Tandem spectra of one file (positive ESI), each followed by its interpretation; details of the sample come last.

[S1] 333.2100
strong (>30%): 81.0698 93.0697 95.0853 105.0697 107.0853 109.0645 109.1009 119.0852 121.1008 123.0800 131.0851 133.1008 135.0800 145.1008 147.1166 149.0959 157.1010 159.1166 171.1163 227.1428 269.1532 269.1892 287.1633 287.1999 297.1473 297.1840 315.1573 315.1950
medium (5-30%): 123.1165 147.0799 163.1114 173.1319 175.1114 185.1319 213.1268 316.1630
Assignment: Small ions: 173.1319 C13H17+, 171.1163 C13H15+, 157.1010 C12H13+, 131.0851 C10H11+, 123.1165 C9H15+, 123.0800 C8H11O+, 119.0852 C9H11+, 109.1009 C8H13+, 109.0645 C7H9O+, 107.0853 C8H11+, 105.0697 C8H9+, 95.0853 C7H11+, 93.0697 C7H9+, 81.0698 C6H9+. RT 491 s.

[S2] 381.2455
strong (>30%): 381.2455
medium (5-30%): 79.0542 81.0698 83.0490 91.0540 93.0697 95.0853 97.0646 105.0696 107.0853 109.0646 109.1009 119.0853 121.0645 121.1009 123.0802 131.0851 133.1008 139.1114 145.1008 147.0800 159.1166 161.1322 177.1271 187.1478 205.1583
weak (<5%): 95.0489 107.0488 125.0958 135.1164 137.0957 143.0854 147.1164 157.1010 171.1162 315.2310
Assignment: Candidate ion formulas, none certain: C22H37O3S+ 0.50. If C22H37O3S+: fragment formulas: 315.2310 C21H31O2+, 205.1583 C14H21O+, 187.1478 C14H19+, 177.1271 C12H17O+, 171.1162 C13H15+, 161.1322 C12H17+, 157.1010 C12H13+, 147.0800 C10H11O+, 143.0854 C11H11+, 139.1114 C9H15O+, 137.0957 C9H13O+, 135.1164 C10H15+, 131.0851 C10H11+, 125.0958 C8H13O+, 123.0802 C8H11O+, 121.0645 C8H9O+, 119.0853 C9H11+, 109.1009 C8H13+, 109.0646 C7H9O+, 107.0853 C8H11+, 107.0488 C7H7O+, 105.0696 C8H9+, 97.0646 C6H9O+, 95.0853 C7H11+, 95.0489 C6H7O+, 93.0697 C7H9+, 91.0540 C7H7+, 83.0490 C5H7O+, 81.0698 C6H9+, 79.0542 C6H7+. RT 494 s.

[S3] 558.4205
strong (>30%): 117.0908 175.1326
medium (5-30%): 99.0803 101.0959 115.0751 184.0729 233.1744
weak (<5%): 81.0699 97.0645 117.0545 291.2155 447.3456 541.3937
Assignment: [M+NH4]+ of C27H56O10; best candidate, uncertain: PPG (9), CC(O)COC(C)COC(C)COC(C)COC(C)COC(C)COC(C)COC(C)COC(C)CO. Class: Organooxygen compounds. RT 495 s.
Possible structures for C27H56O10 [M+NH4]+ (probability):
PPG (9), CC(O)COC(C)COC(C)COC(C)COC(C)COC(C)COC(C)COC(C)COC(C)CO 67%
none of these 33%
Fragment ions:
541.3937 = C27H57O10+
291.2155 = C15H31O5+
233.1744 = C12H25O4+
175.1326 = C9H19O3+
117.0908 = C6H13O2+
115.0751 = C6H11O2+
101.0959 = C6H13O+
99.0803 = C6H11O+

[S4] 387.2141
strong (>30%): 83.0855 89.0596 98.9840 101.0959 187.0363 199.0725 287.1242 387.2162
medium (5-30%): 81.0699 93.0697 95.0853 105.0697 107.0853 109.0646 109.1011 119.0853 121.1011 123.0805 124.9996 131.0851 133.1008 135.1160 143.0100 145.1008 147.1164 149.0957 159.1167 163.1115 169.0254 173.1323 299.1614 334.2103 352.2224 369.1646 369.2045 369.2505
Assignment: Candidate ion formulas, none certain: C16H36O8P+ 0.57; C21H32NaO5+ 0.14. Top candidate: [M+H]+ of C16H35O8P. If C16H36O8P+: fragment formulas: 369.2045 C16H34O7P+, 299.1614 C12H28O6P+, 287.1242 C10H24O7P+, 199.0725 C6H16O5P+, 187.0363 C4H12O6P+, 173.1323 C13H17+, 169.0254 C4H10O5P+, 163.1115 C11H15O+, 149.0957 C10H13O+, 143.0100 C2H8O5P+, 135.1160 C10H15+, 131.0851 C10H11+, 124.9996 C2H6O4P+, 123.0805 C8H11O+, 119.0853 C9H11+, 109.1011 C8H13+, 109.0646 C7H9O+, 107.0853 C8H11+, 105.0697 C8H9+, 101.0959 C6H13O+, 98.9840 H4O4P+, 95.0853 C7H11+, 93.0697 C7H9+, 89.0596 C4H9O2+, 83.0855 C6H11+, 81.0699 C6H9+. RT 496 s.

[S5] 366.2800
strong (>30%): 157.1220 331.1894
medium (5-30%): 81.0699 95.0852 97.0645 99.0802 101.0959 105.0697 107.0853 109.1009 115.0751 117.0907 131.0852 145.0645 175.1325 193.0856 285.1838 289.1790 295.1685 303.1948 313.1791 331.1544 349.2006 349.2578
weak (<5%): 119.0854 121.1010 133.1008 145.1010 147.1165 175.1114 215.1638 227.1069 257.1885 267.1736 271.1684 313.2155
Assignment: Small ions: 157.1220 C9H17O2+, 131.0852 C10H11+, 117.0907 C6H13O2+, 115.0751 C6H11O2+, 109.1009 C8H13+, 107.0853 C8H11+, 105.0697 C8H9+, 101.0959 C6H13O+, 99.0802 C6H11O+, 97.0645 C6H9O+, 95.0852 C7H11+, 81.0699 C6H9+. RT 498 s.

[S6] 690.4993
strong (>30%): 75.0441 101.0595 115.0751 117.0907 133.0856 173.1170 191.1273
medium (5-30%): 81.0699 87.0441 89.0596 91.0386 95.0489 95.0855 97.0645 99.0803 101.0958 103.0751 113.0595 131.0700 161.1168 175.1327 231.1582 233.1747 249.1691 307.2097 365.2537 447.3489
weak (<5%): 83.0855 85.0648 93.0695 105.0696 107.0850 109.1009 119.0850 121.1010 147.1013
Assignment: C33H72NO13+; most likely C33H68O13 as [M+NH4]+. No structure assigned. RT 498 s.
Fragment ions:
365.2537 = C18H37O7+
307.2097 = C15H31O6+
249.1691 = C12H25O5+
233.1747 = C12H25O4+
231.1582 = C12H23O4+
191.1273 = C9H19O4+
175.1327 = C9H19O3+
173.1170 = C9H17O3+
161.1168 = C8H17O3+
131.0700 = C6H11O3+
117.0907 = C6H13O2+
115.0751 = C6H11O2+
113.0595 = C6H9O2+
109.1009 = C8H13+
107.0850 = C8H11+
103.0751 = C5H11O2+
101.0958 = C6H13O+
101.0595 = C5H9O2+
99.0803 = C6H11O+
97.0645 = C6H9O+
95.0855 = C7H11+
95.0489 = C6H7O+
91.0386 = C3H7O3+
89.0596 = C4H9O2+
87.0441 = C4H7O2+
81.0699 = C6H9+
75.0441 = C3H7O2+

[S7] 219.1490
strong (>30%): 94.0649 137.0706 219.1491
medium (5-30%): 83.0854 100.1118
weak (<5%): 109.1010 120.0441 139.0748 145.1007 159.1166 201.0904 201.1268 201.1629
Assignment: [M+H]+ of C13H18N2O, probably 1-cyclohexyl-3-phenylurea, O=C(Nc1ccccc1)NC1CCCCC1. Class: Benzene and substituted derivatives. RT 498 s.
Possible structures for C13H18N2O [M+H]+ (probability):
1-cyclohexyl-3-phenylurea, O=C(Nc1ccccc1)NC1CCCCC1 77%
none of these 23%
Fragment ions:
219.1491 = precursor
137.0706 = C7H9N2O+
109.1010 = C8H13+
100.1118 = C6H14N+
94.0649 = C6H8N+
83.0854 = C6H11+

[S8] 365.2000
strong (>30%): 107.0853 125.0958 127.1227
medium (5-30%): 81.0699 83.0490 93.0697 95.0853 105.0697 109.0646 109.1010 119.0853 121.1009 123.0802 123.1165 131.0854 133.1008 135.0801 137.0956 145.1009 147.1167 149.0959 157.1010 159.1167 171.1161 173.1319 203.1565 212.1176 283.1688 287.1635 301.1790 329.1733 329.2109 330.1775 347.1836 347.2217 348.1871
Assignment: Likely calcium adduct ion: CaC16H36NO3Cl+. A better scan would help confirm this. RT 501 s.

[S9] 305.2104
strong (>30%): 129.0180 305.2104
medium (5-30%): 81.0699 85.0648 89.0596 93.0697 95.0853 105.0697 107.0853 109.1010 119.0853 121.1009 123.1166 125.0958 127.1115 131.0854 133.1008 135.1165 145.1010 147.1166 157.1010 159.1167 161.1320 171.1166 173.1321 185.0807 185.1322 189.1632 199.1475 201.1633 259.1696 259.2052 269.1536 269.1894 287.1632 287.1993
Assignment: C19H29O3+; most likely C19H28O3 as [M+H]+. No structure assigned. RT 507 s.
Fragment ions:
305.2104 = precursor
287.1993 = C19H27O2+
269.1894 = C19H25O+
259.2052 = C18H27O+
259.1696 = C17H23O2+
201.1633 = C15H21+
199.1475 = C15H19+
189.1632 = C14H21+
185.1322 = C14H17+
173.1321 = C13H17+
171.1166 = C13H15+
161.1320 = C12H17+
157.1010 = C12H13+
135.1165 = C10H15+
131.0854 = C10H11+
127.1115 = C8H15O+
125.0958 = C8H13O+
123.1166 = C9H15+
119.0853 = C9H11+
109.1010 = C8H13+
107.0853 = C8H11+
105.0697 = C8H9+
95.0853 = C7H11+
93.0697 = C7H9+
85.0648 = C5H9O+
81.0699 = C6H9+

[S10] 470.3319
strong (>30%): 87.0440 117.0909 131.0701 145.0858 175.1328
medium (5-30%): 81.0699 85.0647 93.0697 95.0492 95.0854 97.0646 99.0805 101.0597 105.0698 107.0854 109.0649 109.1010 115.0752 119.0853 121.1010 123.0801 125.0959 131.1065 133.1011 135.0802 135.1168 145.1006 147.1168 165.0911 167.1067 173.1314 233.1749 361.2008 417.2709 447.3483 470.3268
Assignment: C22H48NO9+; most likely C22H44O9 as [M+NH4]+. No structure assigned. Class: Organooxygen compounds. RT 509 s.
Fragment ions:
470.3268 = precursor
233.1749 = C12H25O4+
175.1328 = C9H19O3+
173.1314 = C13H17+
167.1067 = C10H15O2+
165.0911 = C10H13O2+
135.1168 = C10H15+
135.0802 = C9H11O+
131.1065 = C7H15O2+
131.0701 = C6H11O3+
125.0959 = C8H13O+
123.0801 = C8H11O+
119.0853 = C9H11+
117.0909 = C6H13O2+
115.0752 = C6H11O2+
109.1010 = C8H13+
109.0649 = C7H9O+
107.0854 = C8H11+
105.0698 = C8H9+
101.0597 = C5H9O2+
99.0805 = C6H11O+
97.0646 = C6H9O+
95.0854 = C7H11+
95.0492 = C6H7O+
93.0697 = C7H9+
87.0440 = C4H7O2+
85.0647 = C5H9O+
81.0699 = C6H9+

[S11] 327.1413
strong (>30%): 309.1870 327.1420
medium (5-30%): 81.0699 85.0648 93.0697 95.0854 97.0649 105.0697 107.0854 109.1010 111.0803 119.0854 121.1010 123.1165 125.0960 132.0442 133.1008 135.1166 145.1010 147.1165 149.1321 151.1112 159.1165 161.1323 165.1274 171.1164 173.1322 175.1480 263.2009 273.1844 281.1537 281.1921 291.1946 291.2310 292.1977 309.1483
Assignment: C14H24NaO7+; most likely C14H24O7 as [M+Na]+. No structure assigned. Class: Carboxylic acids and derivatives. This ion alone may not settle the call. RT 510 s.
Fragment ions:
327.1420 = precursor
175.1480 = C13H19+
173.1322 = C13H17+
171.1164 = C13H15+
165.1274 = C11H17O+
161.1323 = C12H17+
151.1112 = C10H15O+
149.1321 = C11H17+
135.1166 = C10H15+
125.0960 = C8H13O+
123.1165 = C9H15+
119.0854 = C9H11+
111.0803 = C7H11O+
109.1010 = C8H13+
107.0854 = C8H11+
105.0697 = C8H9+
97.0649 = C6H9O+
95.0854 = C7H11+
93.0697 = C7H9+
85.0648 = C5H9O+
81.0699 = C6H9+

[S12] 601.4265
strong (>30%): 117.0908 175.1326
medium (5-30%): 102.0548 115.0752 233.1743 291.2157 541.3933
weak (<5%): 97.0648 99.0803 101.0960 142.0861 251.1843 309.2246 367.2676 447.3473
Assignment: Small ions: 117.0908 C6H13O2+, 115.0752 C6H11O2+, 102.0548 C4H8NO2+. RT 511 s.

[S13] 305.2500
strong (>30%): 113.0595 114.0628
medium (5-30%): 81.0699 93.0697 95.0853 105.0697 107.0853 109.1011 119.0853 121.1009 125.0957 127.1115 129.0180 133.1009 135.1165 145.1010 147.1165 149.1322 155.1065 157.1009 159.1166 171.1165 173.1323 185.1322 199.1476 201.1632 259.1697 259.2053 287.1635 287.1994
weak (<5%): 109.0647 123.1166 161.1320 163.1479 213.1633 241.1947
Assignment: Tentative composition C20H33O2+. RT 513 s.
Fragment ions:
259.2053 = C18H27O+
241.1947 = C18H25+
201.1632 = C15H21+
173.1323 = C13H17+
163.1479 = C12H19+
161.1320 = C12H17+
157.1009 = C12H13+
155.1065 = C9H15O2+
149.1322 = C11H17+
135.1165 = C10H15+
127.1115 = C8H15O+
125.0957 = C8H13O+
123.1166 = C9H15+
119.0853 = C9H11+
113.0595 = C6H9O2+
109.1011 = C8H13+
109.0647 = C7H9O+
107.0853 = C8H11+
105.0697 = C8H9+
95.0853 = C7H11+
93.0697 = C7H9+
81.0699 = C6H9+

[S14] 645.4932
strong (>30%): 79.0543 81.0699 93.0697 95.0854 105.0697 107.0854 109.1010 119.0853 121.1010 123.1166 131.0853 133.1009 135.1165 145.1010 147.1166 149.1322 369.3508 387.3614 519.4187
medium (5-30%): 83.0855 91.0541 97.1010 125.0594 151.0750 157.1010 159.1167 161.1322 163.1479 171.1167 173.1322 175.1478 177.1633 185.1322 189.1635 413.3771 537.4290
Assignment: Tentative composition C36H69O9+. This ion alone may not settle the call. RT 516 s.
Fragment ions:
189.1635 = C14H21+
185.1322 = C14H17+
177.1633 = C13H21+
175.1478 = C13H19+
173.1322 = C13H17+
171.1167 = C13H15+
163.1479 = C12H19+
161.1322 = C12H17+
157.1010 = C12H13+
151.0750 = C9H11O2+
149.1322 = C11H17+
135.1165 = C10H15+
131.0853 = C10H11+
125.0594 = C7H9O2+
123.1166 = C9H15+
119.0853 = C9H11+
109.1010 = C8H13+
107.0854 = C8H11+
105.0697 = C8H9+
97.1010 = C7H13+
95.0854 = C7H11+
93.0697 = C7H9+
91.0541 = C7H7+
83.0855 = C6H11+
81.0699 = C6H9+
79.0543 = C6H7+

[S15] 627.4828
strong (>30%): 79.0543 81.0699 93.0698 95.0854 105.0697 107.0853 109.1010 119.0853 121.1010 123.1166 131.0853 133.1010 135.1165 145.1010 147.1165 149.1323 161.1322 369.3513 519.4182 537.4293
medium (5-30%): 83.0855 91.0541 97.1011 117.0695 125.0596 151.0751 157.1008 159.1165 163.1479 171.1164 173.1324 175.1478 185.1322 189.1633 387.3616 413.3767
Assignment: C36H67O8+; most likely C36H66O8 as [M+H]+. No structure assigned. RT 516 s.
Fragment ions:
537.4293 = C36H57O3+
387.3616 = C27H47O+
189.1633 = C14H21+
185.1322 = C14H17+
175.1478 = C13H19+
173.1324 = C13H17+
171.1164 = C13H15+
163.1479 = C12H19+
161.1322 = C12H17+
157.1008 = C12H13+
151.0751 = C9H11O2+
149.1323 = C11H17+
135.1165 = C10H15+
131.0853 = C10H11+
125.0596 = C7H9O2+
123.1166 = C9H15+
119.0853 = C9H11+
117.0695 = C9H9+
109.1010 = C8H13+
107.0853 = C8H11+
105.0697 = C8H9+
97.1011 = C7H13+
95.0854 = C7H11+
93.0698 = C7H9+
91.0541 = C7H7+
83.0855 = C6H11+
81.0699 = C6H9+
79.0543 = C6H7+

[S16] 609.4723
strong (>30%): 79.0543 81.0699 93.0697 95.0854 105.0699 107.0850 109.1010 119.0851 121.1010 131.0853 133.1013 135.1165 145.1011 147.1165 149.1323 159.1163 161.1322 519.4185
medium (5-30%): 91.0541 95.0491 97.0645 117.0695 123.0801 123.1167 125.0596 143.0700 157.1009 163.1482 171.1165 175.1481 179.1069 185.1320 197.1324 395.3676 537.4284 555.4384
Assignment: Tentative composition C36H65O7+. RT 517 s.
Fragment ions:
555.4384 = C36H59O4+
537.4284 = C36H57O3+
519.4185 = C36H55O2+
197.1324 = C15H17+
185.1320 = C14H17+
179.1069 = C11H15O2+
175.1481 = C13H19+
171.1165 = C13H15+
163.1482 = C12H19+
161.1322 = C12H17+
157.1009 = C12H13+
149.1323 = C11H17+
143.0700 = C7H11O3+
135.1165 = C10H15+
131.0853 = C10H11+
125.0596 = C7H9O2+
123.1167 = C9H15+
123.0801 = C8H11O+
119.0851 = C9H11+
117.0695 = C9H9+
109.1010 = C8H13+
107.0850 = C8H11+
105.0699 = C8H9+
97.0645 = C6H9O+
95.0854 = C7H11+
95.0491 = C6H7O+
93.0697 = C7H9+
91.0541 = C7H7+
81.0699 = C6H9+
79.0543 = C6H7+
